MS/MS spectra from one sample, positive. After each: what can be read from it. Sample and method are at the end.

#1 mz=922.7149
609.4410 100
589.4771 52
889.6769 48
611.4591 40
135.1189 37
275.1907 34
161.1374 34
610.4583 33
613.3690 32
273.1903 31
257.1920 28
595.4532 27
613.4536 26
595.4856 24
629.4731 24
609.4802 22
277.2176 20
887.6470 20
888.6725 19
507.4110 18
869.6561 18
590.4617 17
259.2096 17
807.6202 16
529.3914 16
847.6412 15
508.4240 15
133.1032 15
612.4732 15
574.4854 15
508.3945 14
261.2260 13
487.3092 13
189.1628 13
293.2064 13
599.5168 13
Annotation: No annotation. Observed at 5.2 min. CE 20.

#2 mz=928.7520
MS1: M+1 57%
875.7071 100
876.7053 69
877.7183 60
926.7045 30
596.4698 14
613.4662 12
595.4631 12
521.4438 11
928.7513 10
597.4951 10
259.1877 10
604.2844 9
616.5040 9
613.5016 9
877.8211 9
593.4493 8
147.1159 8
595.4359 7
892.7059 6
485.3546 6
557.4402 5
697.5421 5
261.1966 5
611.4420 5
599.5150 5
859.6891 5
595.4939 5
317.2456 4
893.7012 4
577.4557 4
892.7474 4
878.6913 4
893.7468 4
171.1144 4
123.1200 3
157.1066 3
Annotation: Tentative composition C57H100NO8+. The selected precursor is its M+2 isotope peak. (p = 0.63). Observed at 5.2 min. CE 20.

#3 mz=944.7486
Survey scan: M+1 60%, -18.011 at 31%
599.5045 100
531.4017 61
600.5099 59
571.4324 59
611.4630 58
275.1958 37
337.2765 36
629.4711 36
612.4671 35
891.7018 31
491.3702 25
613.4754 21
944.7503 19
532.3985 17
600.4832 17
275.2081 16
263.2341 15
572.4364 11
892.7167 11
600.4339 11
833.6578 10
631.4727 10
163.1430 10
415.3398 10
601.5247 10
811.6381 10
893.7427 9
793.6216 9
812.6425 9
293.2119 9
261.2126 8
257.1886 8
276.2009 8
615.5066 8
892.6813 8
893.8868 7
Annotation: Tentative composition C57H102NO9+. Class: Glycerolipids. (p = 0.86). Observed at 5.2 min. CE 20.
Peak formulas, by exact mass: m/z 257.1886 C18H25O+ | m/z 293.2119 C18H29O3+ | m/z 337.2765 C24H35N+• | m/z 415.3398 C24H47O5+ | m/z 531.4017 C33H55O5+ | m/z 532.3985 C32H54NO5+ | m/z 571.4324 C36H59O5+ | m/z 599.5045 C39H67O4+ | m/z 600.4832 C34H66NO7+ | m/z 600.5099 C39H68O4+• | m/z 793.6216 C47H85O9+ (loss of C10H17N) | m/z 812.6425 C50H86NO7+ (loss of C7H16O2) | m/z 891.7018 C57H95O7+ (loss of 2 H2O + NH3) | m/z 892.7167 C57H96O7+• | m/z 944.7503 precursor

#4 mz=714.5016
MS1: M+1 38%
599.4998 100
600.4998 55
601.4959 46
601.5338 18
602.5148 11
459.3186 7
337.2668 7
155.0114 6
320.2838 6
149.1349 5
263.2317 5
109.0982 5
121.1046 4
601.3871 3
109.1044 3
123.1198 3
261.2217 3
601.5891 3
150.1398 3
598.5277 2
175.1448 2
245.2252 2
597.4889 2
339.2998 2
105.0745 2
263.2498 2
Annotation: Formula candidates: C37H74NNaO8P+ (81% of fragment height). Observed at 5.2 min. CE 20.

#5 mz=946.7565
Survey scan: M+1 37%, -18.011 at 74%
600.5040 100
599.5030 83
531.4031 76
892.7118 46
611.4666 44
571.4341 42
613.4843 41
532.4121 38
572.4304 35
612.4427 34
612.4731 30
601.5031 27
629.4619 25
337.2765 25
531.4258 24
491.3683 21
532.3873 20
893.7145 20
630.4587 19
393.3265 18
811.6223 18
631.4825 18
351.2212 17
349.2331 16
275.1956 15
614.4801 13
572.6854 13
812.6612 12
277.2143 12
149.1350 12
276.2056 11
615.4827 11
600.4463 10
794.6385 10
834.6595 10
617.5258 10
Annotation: Tentative composition C57H102NO9+. The selected precursor is its M+2 isotope peak. (p = 0.86). Observed at 5.2 min. CE 20.

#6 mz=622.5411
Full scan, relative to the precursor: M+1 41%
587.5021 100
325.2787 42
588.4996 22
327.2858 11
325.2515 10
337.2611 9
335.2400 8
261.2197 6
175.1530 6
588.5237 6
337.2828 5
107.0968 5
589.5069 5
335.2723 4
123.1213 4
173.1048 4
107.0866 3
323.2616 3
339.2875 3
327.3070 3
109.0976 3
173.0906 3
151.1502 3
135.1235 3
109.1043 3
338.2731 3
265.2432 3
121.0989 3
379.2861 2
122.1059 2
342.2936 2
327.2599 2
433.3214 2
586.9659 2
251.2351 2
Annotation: Tentative composition C38H72NO5+. Class: Glycerolipids. (p = 0.62). Observed at 5.2 min. CE 20.
Peak formulas, by exact mass: m/z 261.2197 C18H29O+ | m/z 325.2515 C23H33O+ | m/z 335.2723 C25H35+ | m/z 587.5021 C38H67O4+ (loss of H2O + NH3) | m/z 588.4996 C37H66NO4+ (loss of CH6O)

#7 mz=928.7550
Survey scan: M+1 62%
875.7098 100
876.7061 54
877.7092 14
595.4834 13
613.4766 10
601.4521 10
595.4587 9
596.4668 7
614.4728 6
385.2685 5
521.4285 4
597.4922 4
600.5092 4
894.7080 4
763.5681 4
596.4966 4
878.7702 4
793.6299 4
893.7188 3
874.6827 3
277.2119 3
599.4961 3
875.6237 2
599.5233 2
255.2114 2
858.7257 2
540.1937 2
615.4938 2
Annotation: Tentative composition C57H102NO8+. (p = 0.64). Observed at 5.2 min. CE 20.
Peak formulas, by exact mass: m/z 595.4587 C35H63O7+ | m/z 595.4834 C35H65NO6+• | m/z 596.4668 C38H62NO4+ | m/z 875.7098 C57H95O6+ (loss of 2 H2O + NH3) | m/z 876.7061 C56H94NO6+ (loss of CH8O2)

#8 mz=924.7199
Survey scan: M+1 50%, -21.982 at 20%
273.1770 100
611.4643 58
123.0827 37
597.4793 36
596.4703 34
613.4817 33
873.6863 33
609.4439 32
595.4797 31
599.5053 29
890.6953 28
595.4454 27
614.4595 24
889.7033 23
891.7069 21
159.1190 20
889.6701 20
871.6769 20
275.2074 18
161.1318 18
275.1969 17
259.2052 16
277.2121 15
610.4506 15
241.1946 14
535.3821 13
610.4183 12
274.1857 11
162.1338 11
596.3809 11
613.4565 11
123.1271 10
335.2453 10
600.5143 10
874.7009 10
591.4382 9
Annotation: Composition C57H98NO8+; not identified further. Class: Glycerolipids. This scan alone may not settle the call. (p = 0.95). Observed at 5.2 min. CE 20.
Peak formulas, by exact mass: m/z 161.1318 C12H17+ | m/z 241.1946 C18H25+ | m/z 259.2052 C18H27O+ | m/z 335.2453 C20H33NO3+• | m/z 591.4382 C39H59O4+ | m/z 595.4454 C34H61NO7+• | m/z 595.4797 C35H65NO6+• | m/z 596.4703 C38H62NO4+ | m/z 599.5053 C39H67O4+ | m/z 600.5143 C42H66NO+ | m/z 611.4643 C39H63O5+ | m/z 613.4565 C34H63NO8+• | m/z 613.4817 C39H65O5+ | m/z 614.4595 C34H64NO8+ | m/z 871.6769 C57H91O6+ (loss of 2 H2O + NH3) | m/z 873.6863 C56H91NO6+• | m/z 890.6953 C57H94O7+•

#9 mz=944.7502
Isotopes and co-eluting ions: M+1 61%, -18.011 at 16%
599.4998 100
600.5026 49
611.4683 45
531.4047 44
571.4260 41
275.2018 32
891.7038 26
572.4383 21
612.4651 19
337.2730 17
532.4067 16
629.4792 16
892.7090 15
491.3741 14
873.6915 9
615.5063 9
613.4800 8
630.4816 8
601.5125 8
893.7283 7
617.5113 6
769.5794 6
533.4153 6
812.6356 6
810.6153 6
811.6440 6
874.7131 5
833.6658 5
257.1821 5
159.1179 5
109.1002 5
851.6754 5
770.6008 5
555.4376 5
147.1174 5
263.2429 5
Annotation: Tentative composition C57H102NO9+. Class: Glycerolipids. (p = 0.86). Observed at 5.2 min. CE 20.
Peak formulas, by exact mass: m/z 109.1002 C8H13+ | m/z 147.1174 C11H15+ | m/z 275.2018 C18H27O2+ | m/z 337.2730 C21H37O3+ | m/z 491.3741 C30H51O5+ | m/z 531.4047 C33H55O5+ | m/z 555.4376 C36H59O4+ | m/z 571.4260 C35H57NO5+• | m/z 599.4998 C39H67O4+ | m/z 611.4683 C39H63O5+ | m/z 612.4651 C38H62NO5+ | m/z 613.4800 C39H65O5+ | m/z 617.5113 C39H69O5+ | m/z 629.4792 C39H65O6+ | m/z 811.6440 C51H87O7+ (loss of C6H15NO2) | m/z 812.6356 C50H86NO7+ (loss of C7H16O2) | m/z 833.6658 C54H89O6+ (loss of C3H13NO3) | m/z 851.6754 C54H91O7+ (loss of C3H11NO2) | m/z 873.6915 C57H93O6+ (loss of H9NO3) | m/z 874.7131 C53H96NO8+ (loss of C4H6O) | m/z 891.7038 C57H95O7+ (loss of 2 H2O + NH3)

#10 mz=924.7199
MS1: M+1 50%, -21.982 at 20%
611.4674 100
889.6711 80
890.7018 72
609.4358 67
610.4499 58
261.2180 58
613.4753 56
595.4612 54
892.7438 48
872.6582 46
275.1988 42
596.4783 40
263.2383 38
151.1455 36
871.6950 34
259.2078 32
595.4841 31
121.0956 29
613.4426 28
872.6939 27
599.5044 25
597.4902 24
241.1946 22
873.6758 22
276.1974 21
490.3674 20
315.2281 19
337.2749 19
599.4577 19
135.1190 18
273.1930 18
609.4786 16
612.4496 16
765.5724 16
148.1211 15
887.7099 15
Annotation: Composition C57H98NO8+; not identified further. Class: Glycerolipids. This scan alone may not settle the call. (p = 0.95). Observed at 5.2 min. CE 20.
Peak formulas, by exact mass: m/z 241.1946 C18H25+ | m/z 263.2383 C18H31O+ | m/z 276.1974 C17H26NO2+ | m/z 337.2749 C21H37O3+ | m/z 490.3674 C33H48NO2+ | m/z 595.4612 C38H61NO4+• | m/z 595.4841 C35H65NO6+• | m/z 596.4783 C39H64O4+• | m/z 597.4902 C39H65O4+ | m/z 599.4577 C37H61NO5+• | m/z 599.5044 C39H67O4+ | m/z 609.4358 C35H61O8+ | m/z 609.4786 C39H63NO4+• | m/z 610.4499 C38H60NO5+ | m/z 611.4674 C39H63O5+ | m/z 612.4496 C34H62NO8+ | m/z 613.4426 C38H61O6+ | m/z 871.6950 C53H93NO8+• | m/z 872.6939 C53H94NO8+ (loss of C4H4) | m/z 890.7018 C57H94O7+•

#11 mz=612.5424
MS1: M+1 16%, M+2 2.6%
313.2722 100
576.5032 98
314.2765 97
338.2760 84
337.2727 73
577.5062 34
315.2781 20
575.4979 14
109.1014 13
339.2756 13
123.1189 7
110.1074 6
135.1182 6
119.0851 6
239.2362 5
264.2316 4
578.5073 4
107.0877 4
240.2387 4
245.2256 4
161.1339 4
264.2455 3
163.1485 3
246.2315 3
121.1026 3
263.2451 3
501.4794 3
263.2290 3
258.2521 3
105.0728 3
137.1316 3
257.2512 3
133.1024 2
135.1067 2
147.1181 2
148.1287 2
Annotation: By mass alone: 119.0851 C9H11+, 109.1014 C8H13+. Observed at 5.3 min. CE 20.

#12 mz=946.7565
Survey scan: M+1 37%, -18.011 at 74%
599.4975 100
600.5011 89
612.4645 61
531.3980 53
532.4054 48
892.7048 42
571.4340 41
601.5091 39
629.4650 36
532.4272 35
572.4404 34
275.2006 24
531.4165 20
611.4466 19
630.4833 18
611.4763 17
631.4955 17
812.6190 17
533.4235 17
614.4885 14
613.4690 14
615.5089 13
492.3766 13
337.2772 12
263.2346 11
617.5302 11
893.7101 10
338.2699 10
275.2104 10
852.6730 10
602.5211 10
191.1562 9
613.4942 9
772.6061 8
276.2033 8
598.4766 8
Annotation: Composition C57H102NO9+; not identified further. Class: Glycerolipids. The selected precursor is its M+2 isotope peak. (p = 0.95). Observed at 5.2 min. CE 20.

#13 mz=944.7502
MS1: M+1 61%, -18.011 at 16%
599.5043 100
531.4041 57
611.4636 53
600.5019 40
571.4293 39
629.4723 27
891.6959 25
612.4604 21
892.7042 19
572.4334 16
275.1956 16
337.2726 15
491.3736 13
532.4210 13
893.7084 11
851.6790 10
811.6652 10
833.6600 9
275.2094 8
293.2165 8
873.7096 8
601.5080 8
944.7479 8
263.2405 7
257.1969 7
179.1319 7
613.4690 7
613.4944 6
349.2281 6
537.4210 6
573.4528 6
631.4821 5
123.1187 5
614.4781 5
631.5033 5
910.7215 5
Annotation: Tentative composition C57H102NO9+. Class: Glycerolipids. (p = 0.86). Observed at 5.2 min. CE 20.
Peak formulas, by exact mass: m/z 337.2726 C21H37O3+ | m/z 491.3736 C30H51O5+ | m/z 531.4041 C33H55O5+ | m/z 532.4210 C29H58NO7+ | m/z 573.4528 C36H61O5+ | m/z 599.5043 C39H67O4+ | m/z 600.5019 C38H66NO4+ | m/z 611.4636 C39H63O5+ | m/z 612.4604 C38H62NO5+ | m/z 614.4781 C38H64NO5+ | m/z 811.6652 C48H91O9+ (loss of C9H11N) | m/z 851.6790 C54H91O7+ (loss of C3H11NO2) | m/z 892.7042 C56H94NO7+ (loss of CH8O2) | m/z 893.7084 C56H95NO7+• | m/z 944.7479 precursor

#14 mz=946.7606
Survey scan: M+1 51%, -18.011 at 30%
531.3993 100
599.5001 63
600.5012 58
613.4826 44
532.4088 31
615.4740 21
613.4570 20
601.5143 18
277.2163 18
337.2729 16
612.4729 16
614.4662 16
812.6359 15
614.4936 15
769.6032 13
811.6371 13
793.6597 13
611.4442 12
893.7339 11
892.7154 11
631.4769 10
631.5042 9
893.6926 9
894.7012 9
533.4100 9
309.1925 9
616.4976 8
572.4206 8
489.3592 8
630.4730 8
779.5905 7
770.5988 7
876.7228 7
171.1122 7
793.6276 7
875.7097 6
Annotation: Tentative composition C57H104NO9+. Class: Glycerolipids. This scan alone may not settle the call. (p = 0.90). Observed at 5.2 min. CE 20.
Peak formulas, by exact mass: m/z 277.2163 C18H29O2+ | m/z 309.1925 C14H29O7+ | m/z 337.2729 C21H37O3+ | m/z 489.3592 C30H49O5+ | m/z 599.5001 C39H67O4+ | m/z 600.5012 C38H66NO4+ | m/z 612.4729 C39H64O5+• | m/z 613.4570 C34H63NO8+• | m/z 613.4826 C39H65O5+ | m/z 614.4662 C34H64NO8+ | m/z 614.4936 C39H66O5+• | m/z 630.4730 C38H64NO6+ | m/z 631.4769 C35H67O9+ | m/z 769.6032 C44H83NO9+• | m/z 793.6597 C48H89O8+ (loss of C9H15NO) | m/z 875.7097 C57H95O6+ (loss of H9NO3) | m/z 892.7154 C57H96O7+• | m/z 893.7339 C53H99NO9+•

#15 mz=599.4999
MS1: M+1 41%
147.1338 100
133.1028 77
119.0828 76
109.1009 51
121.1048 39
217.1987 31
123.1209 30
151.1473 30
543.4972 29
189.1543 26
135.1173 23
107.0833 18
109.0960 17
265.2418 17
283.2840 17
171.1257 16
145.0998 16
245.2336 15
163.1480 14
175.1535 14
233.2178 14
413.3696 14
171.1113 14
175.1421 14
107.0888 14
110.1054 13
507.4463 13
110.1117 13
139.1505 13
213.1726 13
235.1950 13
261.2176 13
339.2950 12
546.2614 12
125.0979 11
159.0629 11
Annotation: By mass alone: 163.1480 C12H19+, 151.1473 C11H19+, 109.1009 C8H13+. Observed at 5.2 min. CE 20.

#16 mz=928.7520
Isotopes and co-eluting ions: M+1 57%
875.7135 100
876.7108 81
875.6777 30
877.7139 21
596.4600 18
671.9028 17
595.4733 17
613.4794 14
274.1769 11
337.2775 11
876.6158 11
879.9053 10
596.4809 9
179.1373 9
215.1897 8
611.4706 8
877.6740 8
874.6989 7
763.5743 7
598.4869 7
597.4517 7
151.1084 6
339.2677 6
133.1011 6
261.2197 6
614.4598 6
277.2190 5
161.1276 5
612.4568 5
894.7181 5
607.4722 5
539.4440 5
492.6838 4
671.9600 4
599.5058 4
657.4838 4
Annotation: Tentative composition C57H100NO8+. The selected precursor is its M+2 isotope peak. Observed at 5.2 min. CE 20.

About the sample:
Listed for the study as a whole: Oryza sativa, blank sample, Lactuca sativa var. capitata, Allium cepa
Acquired on: Waters Xevo G2 Q-Tof
Run details: organism: Glycine max; tissue: seed
Title: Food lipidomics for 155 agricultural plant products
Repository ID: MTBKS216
